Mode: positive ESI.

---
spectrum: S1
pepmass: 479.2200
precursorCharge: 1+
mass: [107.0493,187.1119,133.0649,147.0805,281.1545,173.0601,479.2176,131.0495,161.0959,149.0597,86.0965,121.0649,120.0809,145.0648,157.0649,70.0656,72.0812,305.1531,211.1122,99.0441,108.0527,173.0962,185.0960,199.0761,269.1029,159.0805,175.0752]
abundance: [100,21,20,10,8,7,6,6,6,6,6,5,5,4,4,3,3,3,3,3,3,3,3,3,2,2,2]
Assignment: Small ions: 121.0649 C8H9O+, 107.0493 C7H7O+, 86.0965 C5H12N+. tR 169 s.

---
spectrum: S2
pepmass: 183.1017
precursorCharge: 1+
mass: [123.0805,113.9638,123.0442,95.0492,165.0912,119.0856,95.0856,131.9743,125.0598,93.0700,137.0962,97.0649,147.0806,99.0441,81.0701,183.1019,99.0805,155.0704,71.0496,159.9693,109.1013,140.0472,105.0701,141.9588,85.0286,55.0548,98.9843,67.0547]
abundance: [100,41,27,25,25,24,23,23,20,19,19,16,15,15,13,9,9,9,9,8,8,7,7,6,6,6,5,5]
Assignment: Likely formula C10H14O3 ([M+H]+, ion C10H15O3+). (p = 0.77). tR 168 s.
Assigned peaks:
  55.0548 = C4H7+
  67.0547 = C5H7+
  71.0496 = C4H7O+
  81.0701 = C6H9+
  85.0286 = C4H5O2+ loss of C6H10O
  93.0700 = C7H9+ loss of C3H6O3
  95.0492 = C6H7O+ loss of C4H8O2
  95.0856 = C7H11+ loss of C3H4O3
  97.0649 = C6H9O+ loss of C4H6O2
  99.0441 = C5H7O2+ loss of C5H8O
  99.0805 = C6H11O+ loss of C4H4O2
  105.0701 = C8H9+ loss of C2H6O3
  109.1013 = C8H13+ loss of C2H2O3
  119.0856 = C9H11+ loss of CH2O2 + H2O
  123.0442 = C7H7O2+ loss of C3H8O
  125.0598 = C7H9O2+ loss of C3H6O
  137.0962 = C9H13O+ loss of CH2O2
  147.0806 = C10H11O+ loss of 2 H2O
  155.0704 = C8H11O3+ loss of C2H4
  165.0912 = C10H13O2+ loss of H2O
  183.1019 = C10H15O3+ (precursor)

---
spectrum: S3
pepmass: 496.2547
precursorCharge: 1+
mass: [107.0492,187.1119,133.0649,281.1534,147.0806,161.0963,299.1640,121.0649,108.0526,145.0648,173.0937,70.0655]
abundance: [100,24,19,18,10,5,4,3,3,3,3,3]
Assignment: [M+NH4]+ of C25H34O9; a weak lead is OCC1OC(OC(CCc2ccc(O)cc2)CC(O)CCc2ccc(O)cc2)C(O)C(O)C1O or something close to it. (p = 0.52). tR 168 s.
Assigned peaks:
  107.0492 = C7H7O+
  133.0649 = C9H9O+
  147.0806 = C10H11O+
  161.0963 = C11H13O+
  187.1119 = C13H15O+
Chance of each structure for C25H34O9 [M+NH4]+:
  52% OCC1OC(OC(CCc2ccc(O)cc2)CC(O)CCc2ccc(O)cc2)C(O)C(O)C1O
  6% OCC1OC(OC(CCc2ccc(O)cc2)C(O)CCCc2ccc(O)cc2)C(O)C(O)C1O
  42% not listed

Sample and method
Organism or sample type: Homo sapiens
MS platform: Q Exactive
Method: C18 positive ESI, Q Exactive
Material: vagina
Extract: ethanol-water (9:1)
Clinical group: healthy
Data set: Amerindians UrbanizationGradient
Accession: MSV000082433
